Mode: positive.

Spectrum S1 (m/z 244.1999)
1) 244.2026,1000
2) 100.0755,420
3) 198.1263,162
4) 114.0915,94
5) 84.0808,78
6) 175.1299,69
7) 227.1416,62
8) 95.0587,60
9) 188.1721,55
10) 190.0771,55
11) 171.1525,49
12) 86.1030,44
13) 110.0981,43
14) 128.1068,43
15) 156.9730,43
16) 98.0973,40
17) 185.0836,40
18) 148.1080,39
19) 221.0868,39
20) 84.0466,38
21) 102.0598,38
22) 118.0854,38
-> Low-mass fragments fit 128.1068 C7H14NO+, 100.0755 C5H10NO+. No formula scored well. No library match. Retention 0.6 min.

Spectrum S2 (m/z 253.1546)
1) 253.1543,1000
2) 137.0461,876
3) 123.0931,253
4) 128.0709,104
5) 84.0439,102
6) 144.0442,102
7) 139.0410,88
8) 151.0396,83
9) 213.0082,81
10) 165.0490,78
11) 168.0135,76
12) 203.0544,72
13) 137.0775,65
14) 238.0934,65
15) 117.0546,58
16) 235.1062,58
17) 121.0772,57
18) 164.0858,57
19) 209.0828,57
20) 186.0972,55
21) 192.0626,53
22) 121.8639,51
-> Low-mass fragments fit 128.0709 C6H10NO2+, 117.0546 C5H9O3+, 84.0439 C4H6NO+. No formula scored well. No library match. Retention 0.6 min.

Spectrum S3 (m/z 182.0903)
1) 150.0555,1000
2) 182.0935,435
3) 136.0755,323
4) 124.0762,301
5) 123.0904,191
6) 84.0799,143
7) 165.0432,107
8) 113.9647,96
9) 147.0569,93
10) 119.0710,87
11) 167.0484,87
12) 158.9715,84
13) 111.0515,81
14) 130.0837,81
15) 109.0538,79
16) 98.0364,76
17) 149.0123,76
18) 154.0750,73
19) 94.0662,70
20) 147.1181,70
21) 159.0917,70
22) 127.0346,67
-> No formula scored well. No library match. Retention 0.6 min.

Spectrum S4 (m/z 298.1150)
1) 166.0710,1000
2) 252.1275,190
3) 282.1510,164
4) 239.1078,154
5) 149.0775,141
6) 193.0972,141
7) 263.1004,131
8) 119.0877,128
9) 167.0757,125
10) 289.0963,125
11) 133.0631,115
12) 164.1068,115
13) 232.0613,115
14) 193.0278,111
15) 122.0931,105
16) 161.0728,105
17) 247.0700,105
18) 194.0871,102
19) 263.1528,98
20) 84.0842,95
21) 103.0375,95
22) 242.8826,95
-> Ion formula probably C11H16N5O5+. Class: Purine nucleosides. (p = 0.66). Retention 0.6 min.
Assigned peaks: 122.0931: C3H12N3O2+ (C8H4N2O3 lost); 133.0631: C7H7N3+•; 166.0710: C5H12NO5+ (C6H4N4 lost); 193.0972: C10H13N2O2+ (CH3N3O3 lost); 247.0700: C10H9N5O3+•; 263.1004: C11H13N5O3+•

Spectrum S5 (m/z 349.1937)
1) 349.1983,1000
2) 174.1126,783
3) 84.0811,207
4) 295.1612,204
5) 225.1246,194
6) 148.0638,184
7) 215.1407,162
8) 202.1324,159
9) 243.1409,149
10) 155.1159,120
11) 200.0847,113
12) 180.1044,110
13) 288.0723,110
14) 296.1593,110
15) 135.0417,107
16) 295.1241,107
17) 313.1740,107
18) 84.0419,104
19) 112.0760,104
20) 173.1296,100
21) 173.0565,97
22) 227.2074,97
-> Precursor loses 3 H2O to 295.1612. Low-mass fragments fit 112.0760 C6H10NO+, 84.0811 C5H10N+. No formula scored well. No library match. Retention 0.7 min.

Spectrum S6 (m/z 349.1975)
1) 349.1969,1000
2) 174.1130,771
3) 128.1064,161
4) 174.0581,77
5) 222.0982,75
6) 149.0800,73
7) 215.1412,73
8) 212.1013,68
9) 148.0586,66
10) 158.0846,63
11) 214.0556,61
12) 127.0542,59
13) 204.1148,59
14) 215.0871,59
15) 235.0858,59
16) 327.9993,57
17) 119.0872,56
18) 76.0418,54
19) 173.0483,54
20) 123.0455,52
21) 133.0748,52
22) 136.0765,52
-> Low-mass fragments fit 174.1130 C8H16NO3+, 127.0542 C10H7+. No formula scored well. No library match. Retention 0.7 min.

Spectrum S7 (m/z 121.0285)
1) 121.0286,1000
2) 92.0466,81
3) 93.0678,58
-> Ion formula probably C7H5O2+. May be an in-source fragment. Retention 1.0 min.

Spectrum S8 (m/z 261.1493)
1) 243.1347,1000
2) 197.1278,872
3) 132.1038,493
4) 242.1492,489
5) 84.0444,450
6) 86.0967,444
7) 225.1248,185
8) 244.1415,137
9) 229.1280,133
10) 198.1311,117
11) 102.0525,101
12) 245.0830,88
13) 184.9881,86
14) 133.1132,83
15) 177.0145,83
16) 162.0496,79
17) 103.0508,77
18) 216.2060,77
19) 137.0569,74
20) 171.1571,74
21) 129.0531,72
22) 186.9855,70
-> Low-mass fragments fit 86.0967 C5H12N+, 84.0444 C4H6NO+. No formula scored well. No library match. Retention 1.1 min.

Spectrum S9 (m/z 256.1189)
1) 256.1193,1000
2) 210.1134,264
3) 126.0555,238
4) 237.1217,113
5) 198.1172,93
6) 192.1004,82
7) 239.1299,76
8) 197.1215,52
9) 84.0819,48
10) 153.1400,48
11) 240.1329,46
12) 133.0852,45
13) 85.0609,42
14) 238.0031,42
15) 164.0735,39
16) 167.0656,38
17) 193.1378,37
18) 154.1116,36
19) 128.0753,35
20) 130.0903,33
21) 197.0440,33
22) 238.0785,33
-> Precursor loses CH2O2 to 210.1134. Low-mass fragments fit 126.0555 C6H8NO2+. No formula scored well. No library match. Retention 1.2 min.

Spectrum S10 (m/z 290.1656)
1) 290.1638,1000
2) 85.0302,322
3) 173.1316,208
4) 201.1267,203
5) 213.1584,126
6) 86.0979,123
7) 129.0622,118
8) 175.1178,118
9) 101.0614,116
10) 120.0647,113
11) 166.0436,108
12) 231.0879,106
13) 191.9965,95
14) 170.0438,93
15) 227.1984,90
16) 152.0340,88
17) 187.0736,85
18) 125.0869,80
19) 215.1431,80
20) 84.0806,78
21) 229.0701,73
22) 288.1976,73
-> Low-mass fragments fit 84.0806 C5H10N+. No formula scored well. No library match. Retention 1.2 min.

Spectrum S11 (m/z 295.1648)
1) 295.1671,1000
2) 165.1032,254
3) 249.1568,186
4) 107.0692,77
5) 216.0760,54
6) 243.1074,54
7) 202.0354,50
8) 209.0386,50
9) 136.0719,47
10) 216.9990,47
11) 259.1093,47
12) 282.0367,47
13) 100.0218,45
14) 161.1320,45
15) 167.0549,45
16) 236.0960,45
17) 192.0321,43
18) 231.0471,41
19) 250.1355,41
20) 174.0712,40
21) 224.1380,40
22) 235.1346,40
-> Low-mass fragments fit 161.1320 C12H17+. No formula scored well. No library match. Retention 1.3 min.

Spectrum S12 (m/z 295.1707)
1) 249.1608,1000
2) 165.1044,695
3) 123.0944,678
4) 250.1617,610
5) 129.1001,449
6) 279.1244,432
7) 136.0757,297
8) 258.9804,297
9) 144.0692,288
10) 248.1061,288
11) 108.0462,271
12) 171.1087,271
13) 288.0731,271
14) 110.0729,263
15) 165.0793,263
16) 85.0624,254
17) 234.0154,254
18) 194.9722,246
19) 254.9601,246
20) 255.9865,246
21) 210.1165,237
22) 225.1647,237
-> No formula scored well. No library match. Retention 1.4 min.

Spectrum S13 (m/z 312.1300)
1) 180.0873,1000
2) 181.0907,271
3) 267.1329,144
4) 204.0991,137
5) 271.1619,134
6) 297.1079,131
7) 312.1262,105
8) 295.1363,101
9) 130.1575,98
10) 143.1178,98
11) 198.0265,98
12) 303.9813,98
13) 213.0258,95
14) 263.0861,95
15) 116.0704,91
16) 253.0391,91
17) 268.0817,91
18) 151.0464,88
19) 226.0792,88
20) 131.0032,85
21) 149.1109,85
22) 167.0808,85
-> Ion formula probably C12H18N5O5+. (p = 0.66). Retention 1.4 min.
Structure candidates for C12H17N5O5 [M+H]+, most likely first: N2,N2-Dimethylguanosine, CN(C)c1nc2c(ncn2C2OC(CO)C(O)C2O)c(=O)[nH]1: 36%; something else: 64%
Assigned peaks: 116.0704: C5H10NO2+ (C7H8N4O3 lost); 143.1178: C7H15N2O+ (C5H3N3O4 lost); 167.0808: C8H11N2O2+ (C4H7N3O3 lost); 198.0265: C5H4N5O4+ (C7H14O lost); 213.0258: C6H5N4O5+ (C6H13N lost); 267.1329: C11H17N5O3+•; 297.1079: C11H15N5O5+•

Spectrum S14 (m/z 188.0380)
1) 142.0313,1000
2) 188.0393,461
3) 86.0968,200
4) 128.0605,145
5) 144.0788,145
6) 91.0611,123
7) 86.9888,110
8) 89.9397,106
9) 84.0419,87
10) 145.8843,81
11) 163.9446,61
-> Ion C7H10NO3S+, likely [M+H]+ of C7H9NO3S; structure open. This scan alone may not settle the call. (p = 0.73). Retention 1.5 min.
Assigned peaks: 142.0313: C6H8NOS+ (CH2O2 lost); 188.0393: C7H10NO3S+ (precursor)

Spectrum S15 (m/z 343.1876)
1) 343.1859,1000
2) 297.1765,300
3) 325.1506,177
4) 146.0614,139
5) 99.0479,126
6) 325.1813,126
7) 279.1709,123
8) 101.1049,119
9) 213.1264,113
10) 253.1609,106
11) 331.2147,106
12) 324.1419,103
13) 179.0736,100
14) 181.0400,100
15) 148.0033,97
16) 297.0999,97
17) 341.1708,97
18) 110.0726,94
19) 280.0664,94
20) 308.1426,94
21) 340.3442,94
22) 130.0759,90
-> Precursor loses CH2O2 + H2O to 279.1709. No formula scored well. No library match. Retention 1.5 min.

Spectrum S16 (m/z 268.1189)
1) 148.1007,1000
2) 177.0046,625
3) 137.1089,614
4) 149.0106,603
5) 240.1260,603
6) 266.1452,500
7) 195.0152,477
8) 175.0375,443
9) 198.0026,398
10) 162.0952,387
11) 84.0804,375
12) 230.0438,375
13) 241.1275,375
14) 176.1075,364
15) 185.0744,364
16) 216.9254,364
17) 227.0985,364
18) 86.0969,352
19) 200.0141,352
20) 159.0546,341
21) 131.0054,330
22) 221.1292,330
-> Low-mass fragments fit 86.0969 C5H12N+, 84.0804 C5H10N+. No formula scored well. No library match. Retention 1.6 min.

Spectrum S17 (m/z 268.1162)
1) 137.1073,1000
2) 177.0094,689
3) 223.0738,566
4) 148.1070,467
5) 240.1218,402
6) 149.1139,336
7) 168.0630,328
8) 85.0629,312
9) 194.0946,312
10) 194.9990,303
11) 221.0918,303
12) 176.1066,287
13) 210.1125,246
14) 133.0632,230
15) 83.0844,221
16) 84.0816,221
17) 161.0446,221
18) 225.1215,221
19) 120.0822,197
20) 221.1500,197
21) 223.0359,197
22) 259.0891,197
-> Precursor loses CO to 240.1218. Low-mass fragments fit 161.0446 C6H9O5+, 137.1073 C8H13N2+. No formula scored well. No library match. Retention 1.6 min.

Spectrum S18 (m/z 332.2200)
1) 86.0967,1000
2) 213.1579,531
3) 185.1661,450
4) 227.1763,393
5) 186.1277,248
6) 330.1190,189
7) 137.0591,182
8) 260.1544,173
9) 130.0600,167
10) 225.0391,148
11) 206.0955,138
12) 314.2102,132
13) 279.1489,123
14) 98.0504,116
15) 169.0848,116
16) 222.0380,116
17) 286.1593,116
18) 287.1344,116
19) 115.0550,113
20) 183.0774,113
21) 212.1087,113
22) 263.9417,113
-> Precursor loses H2O to 314.2102. Low-mass fragments fit 86.0967 C5H12N+. No formula scored well. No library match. Retention 1.8 min.

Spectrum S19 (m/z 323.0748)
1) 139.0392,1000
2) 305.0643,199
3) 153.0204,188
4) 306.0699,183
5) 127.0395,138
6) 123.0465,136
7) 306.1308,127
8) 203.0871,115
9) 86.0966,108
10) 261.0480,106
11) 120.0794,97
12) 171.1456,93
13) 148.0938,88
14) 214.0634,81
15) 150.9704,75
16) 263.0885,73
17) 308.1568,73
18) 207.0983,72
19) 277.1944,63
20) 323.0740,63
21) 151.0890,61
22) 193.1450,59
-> Precursor loses H2O to 305.0643. Low-mass fragments fit 139.0392 C7H7O3+, 127.0395 C6H7O3+, 86.0966 C5H12N+. No formula scored well. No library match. Retention 1.9 min.

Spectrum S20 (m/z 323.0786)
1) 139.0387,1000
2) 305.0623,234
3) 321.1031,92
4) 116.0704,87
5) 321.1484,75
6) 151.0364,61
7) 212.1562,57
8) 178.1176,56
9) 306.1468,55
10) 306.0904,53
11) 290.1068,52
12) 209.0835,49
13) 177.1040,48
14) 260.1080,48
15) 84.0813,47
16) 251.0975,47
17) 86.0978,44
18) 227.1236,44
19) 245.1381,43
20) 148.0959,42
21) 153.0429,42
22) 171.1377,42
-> Low-mass fragments fit 139.0387 C7H7O3+, 116.0704 C5H10NO2+. No formula scored well. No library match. Retention 1.9 min.

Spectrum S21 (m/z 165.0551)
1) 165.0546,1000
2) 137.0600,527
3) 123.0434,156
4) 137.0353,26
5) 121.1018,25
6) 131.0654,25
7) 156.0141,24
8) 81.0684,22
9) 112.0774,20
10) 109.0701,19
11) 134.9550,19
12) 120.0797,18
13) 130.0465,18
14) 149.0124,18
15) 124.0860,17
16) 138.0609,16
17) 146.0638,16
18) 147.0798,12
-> Ion formula probably C9H9O3+. This scan alone may not settle the call. (p = 0.56). Retention 1.9 min.
Assigned peaks: 123.0434: C7H7O2+ (C2H2O lost); 137.0600: C8H9O2+ (CO lost); 165.0546: C9H9O3+ (precursor)

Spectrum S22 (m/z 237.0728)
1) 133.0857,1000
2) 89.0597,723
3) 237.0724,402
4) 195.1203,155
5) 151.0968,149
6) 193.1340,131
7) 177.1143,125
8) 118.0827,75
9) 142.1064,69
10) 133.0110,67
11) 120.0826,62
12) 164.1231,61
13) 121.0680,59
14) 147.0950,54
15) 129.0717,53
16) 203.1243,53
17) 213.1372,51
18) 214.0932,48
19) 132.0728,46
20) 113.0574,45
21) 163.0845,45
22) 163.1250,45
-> Ion formula probably C10H14NaO5+. Another ion of the same compound would help confirm this. (p = 0.52). Retention 2.0 min.
Assigned peaks: 89.0597: C4H9O2+ (C6H5NaO3 lost); 113.0574: C4H10NaO2+ (C6H4O3 lost); 133.0110: C2H6NaO5+ (C8H8 lost); 133.0857: C6H13O3+ (C4HNaO2 lost); 237.0724: C10H14NaO5+ (precursor)

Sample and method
Organism or sample type: Homo sapiens
Mass spectrometer: maXis impact HD
Study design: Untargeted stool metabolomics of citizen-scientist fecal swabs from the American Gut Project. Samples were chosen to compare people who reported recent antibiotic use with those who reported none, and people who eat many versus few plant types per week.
Extract: 90% ethanol-water
Material: stool (fecal swab)
Method: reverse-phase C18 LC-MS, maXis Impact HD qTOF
Dataset: American Gut Phase 1 - Metabolomics
MassIVE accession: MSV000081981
